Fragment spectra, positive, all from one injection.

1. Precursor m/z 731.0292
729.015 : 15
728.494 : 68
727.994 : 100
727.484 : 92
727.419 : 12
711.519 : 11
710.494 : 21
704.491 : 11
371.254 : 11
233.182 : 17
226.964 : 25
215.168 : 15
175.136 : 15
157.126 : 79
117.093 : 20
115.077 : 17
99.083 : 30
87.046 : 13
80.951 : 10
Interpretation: Fragments with one fitting formula: 117.093 C6H13O2+, 115.077 C6H11O2+. Formula: undetermined. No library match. Retention time: 626 s.

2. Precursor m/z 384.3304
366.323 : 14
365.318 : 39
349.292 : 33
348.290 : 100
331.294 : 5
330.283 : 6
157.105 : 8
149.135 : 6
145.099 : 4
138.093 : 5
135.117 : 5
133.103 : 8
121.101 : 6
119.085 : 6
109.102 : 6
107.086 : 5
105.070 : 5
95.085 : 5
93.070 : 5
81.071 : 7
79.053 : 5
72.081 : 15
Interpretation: Fragments with one fitting formula: 135.117 C10H15+, 133.103 C10H13+, 109.102 C8H13+, 107.086 C8H11+, 105.070 C8H9+, 81.071 C6H9+, 72.081 C4H10N+. Formula: undetermined. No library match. Retention time: 311 s.

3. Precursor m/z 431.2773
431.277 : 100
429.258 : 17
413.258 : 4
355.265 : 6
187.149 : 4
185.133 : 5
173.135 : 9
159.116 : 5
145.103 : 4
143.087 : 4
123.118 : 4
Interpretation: Ion formula probably C24H40NaO5+. Retention time: 315 s.
Peak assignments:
- 431.277 = C24H40NaO5+ precursor
- 187.149 = C14H19+
- 185.133 = C14H17+
- 173.135 = C13H17+
- 145.103 = C11H13+
- 143.087 = C11H11+
- 123.118 = C9H15+

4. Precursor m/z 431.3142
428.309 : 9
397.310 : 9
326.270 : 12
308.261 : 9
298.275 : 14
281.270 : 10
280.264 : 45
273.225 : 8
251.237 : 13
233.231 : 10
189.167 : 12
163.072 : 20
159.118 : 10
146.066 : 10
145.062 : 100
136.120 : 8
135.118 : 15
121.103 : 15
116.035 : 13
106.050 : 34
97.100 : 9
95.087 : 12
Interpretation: [M+H]+ of C22H42N2O6; a weak lead is N-3-hydroxy-13-methyl-hexadecanoyl glycyl-serine, CC(C)CCCCCCCCCCCC(O)CC(=O)NCC(=O)NC(CO)C(=O)O or something close to it. Class: Carboxylic acids and derivatives. Retention time: 408 s.
Peak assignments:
- 326.270 = C19H36NO3+
- 308.261 = C19H34NO2+
- 298.275 = C18H36NO2+
- 280.264 = C18H34NO+
- 251.237 = C17H31O+
- 163.072 = C5H11N2O4+
- 159.118 = C12H15+
- 145.062 = C5H9N2O3+
- 135.118 = C10H15+
- 121.103 = C9H13+
- 116.035 = C4H6NO3+
- 106.050 = C3H8NO3+
- 97.100 = C7H13+
- 95.087 = C7H11+
Structure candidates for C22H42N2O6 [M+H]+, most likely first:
- N-3-hydroxy-13-methyl-hexadecanoyl glycyl-serine, CC(C)CCCCCCCCCCCC(O)CC(=O)NCC(=O)NC(CO)C(=O)O 63%
- CCCCCCCCCCCCCCC(O)CC(=O)NCC(=O)NC(CO)C(=O)O (in silico) 4%
- other 33%

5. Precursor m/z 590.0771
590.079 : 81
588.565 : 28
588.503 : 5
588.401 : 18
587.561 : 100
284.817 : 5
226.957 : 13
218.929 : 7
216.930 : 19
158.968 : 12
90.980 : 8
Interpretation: Reads as inorganic or metal-containing ion. Retention time: 628 s.

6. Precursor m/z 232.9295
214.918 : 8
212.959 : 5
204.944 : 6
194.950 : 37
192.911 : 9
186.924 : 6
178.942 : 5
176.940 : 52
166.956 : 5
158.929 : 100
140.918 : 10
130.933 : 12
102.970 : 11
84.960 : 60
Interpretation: Reads as inorganic or metal-containing ion. Retention time: 737 s.

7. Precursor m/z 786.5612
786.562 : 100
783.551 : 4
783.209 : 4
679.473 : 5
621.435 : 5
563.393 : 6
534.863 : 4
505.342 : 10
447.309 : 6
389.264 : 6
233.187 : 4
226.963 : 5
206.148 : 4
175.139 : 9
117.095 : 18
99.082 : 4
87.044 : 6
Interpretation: Fragments with one fitting formula: 99.082 C6H11O+, 87.044 C4H7O2+. Formula: undetermined. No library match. Retention time: 591 s.

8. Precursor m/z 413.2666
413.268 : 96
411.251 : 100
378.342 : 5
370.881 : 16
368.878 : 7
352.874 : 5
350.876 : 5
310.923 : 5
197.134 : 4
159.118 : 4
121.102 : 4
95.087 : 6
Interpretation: Ion formula probably C24H38NaO4+. This scan alone may not settle the call. Retention time: 361 s.

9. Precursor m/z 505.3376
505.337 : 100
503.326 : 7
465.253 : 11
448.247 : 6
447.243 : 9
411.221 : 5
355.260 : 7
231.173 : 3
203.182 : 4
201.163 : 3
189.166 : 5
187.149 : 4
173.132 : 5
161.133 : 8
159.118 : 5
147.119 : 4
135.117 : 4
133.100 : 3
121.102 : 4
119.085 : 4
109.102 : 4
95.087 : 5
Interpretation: Fragments with one fitting formula: 161.133 C12H17+, 159.118 C12H15+, 147.119 C11H15+, 135.117 C10H15+, 121.102 C9H13+, 109.102 C8H13+, 95.087 C7H11+. Formula: undetermined. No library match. Retention time: 317 s.

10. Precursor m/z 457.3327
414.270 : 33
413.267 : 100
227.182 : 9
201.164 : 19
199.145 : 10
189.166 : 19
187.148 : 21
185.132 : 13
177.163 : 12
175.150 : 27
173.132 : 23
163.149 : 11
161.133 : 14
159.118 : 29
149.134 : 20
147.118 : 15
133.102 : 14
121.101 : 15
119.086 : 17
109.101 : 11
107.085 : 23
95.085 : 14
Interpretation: Ion formula probably C29H45O4+. Retention time: 359 s.
Peak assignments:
- 227.182 = C17H23+
- 201.164 = C15H21+
- 189.166 = C14H21+
- 187.148 = C14H19+
- 177.163 = C13H21+
- 175.150 = C13H19+
- 173.132 = C13H17+
- 163.149 = C12H19+
- 161.133 = C12H17+
- 159.118 = C12H15+
- 149.134 = C11H17+
- 147.118 = C11H15+
- 133.102 = C10H13+
- 121.101 = C9H13+
- 119.086 = C9H11+
- 109.101 = C8H13+
- 107.085 = C8H11+
- 95.085 = C7H11+

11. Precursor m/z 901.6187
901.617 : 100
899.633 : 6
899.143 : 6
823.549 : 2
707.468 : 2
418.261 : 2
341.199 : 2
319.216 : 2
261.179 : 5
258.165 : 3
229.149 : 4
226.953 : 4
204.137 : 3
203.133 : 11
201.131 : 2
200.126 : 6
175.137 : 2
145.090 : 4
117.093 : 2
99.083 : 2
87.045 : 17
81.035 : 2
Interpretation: Fragments with one fitting formula: 87.045 C4H7O2+, 81.035 C5H5O+. Formula: undetermined. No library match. Retention time: 652 s.

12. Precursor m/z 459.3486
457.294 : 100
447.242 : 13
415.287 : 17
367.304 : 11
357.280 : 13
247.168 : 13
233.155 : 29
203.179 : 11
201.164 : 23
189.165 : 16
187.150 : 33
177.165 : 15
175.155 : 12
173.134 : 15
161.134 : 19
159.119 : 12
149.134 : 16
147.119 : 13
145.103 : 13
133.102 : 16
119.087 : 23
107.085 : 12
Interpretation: Ion formula C29H47O4+; adduct and structure open. Retention time: 379 s.
Peak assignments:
- 415.287 = C26H39O4+ (C3H8 lost)
- 357.280 = C24H37O2+
- 233.155 = C15H21O2+
- 201.164 = C15H21+
- 189.165 = C14H21+
- 187.150 = C14H19+
- 177.165 = C13H21+
- 173.134 = C13H17+
- 161.134 = C12H17+
- 149.134 = C11H17+
- 133.102 = C10H13+
- 119.087 = C9H11+
- 107.085 = C8H11+
Structure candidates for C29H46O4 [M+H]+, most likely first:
- CC1CCCC2(C(=O)O)CCC3(C)C(=CCC4C5(C)CC(O)C(O)C(C)(C)C5CCC43C)C12 7%
- Platanic acid, CC(=O)C1CCC2(C(=O)O)CCC3(C)C(CCC4C5(C)CCC(O)C(C)(C)C5CCC43C)C12 5%
- other 88%

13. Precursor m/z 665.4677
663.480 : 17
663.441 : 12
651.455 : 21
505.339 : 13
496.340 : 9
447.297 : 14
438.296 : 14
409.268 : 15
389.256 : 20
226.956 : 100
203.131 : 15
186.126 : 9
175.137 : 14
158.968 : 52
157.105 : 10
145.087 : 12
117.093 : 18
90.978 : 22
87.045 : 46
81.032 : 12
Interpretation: Fragments with one fitting formula: 145.087 C7H13O3+, 117.093 C6H13O2+, 87.045 C4H7O2+. Formula: undetermined. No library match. Retention time: 686 s.

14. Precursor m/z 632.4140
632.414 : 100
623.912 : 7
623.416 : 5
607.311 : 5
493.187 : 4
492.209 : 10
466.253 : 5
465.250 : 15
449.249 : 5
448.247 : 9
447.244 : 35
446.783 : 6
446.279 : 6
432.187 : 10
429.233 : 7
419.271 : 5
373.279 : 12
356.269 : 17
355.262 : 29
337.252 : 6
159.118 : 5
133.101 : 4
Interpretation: Fragments with one fitting formula: 159.118 C12H15+. Formula: undetermined. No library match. Retention time: 314 s.

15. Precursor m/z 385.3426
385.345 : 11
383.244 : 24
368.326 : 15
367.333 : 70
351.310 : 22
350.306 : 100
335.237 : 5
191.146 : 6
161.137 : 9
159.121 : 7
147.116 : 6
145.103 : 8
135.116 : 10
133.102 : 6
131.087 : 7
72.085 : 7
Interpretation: Ion formula probably C22H45N2O3+. Retention time: 327 s.
Peak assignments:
- 385.345 = C22H45N2O3+ precursor
- 367.333 = C22H43N2O2+ (H2O lost)
- 350.306 = C22H40NO2+ (H2O + NH3 lost)
- 135.116 = C10H15+
- 133.102 = C10H13+
- 131.087 = C10H11+

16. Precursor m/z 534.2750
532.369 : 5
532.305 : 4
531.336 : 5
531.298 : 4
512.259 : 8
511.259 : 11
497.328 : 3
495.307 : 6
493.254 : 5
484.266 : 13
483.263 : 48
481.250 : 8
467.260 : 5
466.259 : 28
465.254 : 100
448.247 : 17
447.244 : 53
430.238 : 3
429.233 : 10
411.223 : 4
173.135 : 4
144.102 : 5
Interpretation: Candidate ion formulas, none certain: C25H44NO9S+ (score 0.21, explains 70%). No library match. Retention time: 317 s.

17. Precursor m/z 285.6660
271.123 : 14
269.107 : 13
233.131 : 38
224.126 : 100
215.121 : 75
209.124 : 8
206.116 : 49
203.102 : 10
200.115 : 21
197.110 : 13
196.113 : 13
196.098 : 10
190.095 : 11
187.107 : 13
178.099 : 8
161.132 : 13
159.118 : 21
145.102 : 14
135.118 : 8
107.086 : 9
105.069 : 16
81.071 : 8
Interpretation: Fragments with one fitting formula: 81.071 C6H9+. Formula: undetermined. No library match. Retention time: 307 s.

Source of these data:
Sample origin: Mus musculus
Instrument: maXis
Preparation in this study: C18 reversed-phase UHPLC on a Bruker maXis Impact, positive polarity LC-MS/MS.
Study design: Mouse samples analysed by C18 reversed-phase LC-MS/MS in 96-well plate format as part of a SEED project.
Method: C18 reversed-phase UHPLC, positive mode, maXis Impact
Study: SEED - select analysis files
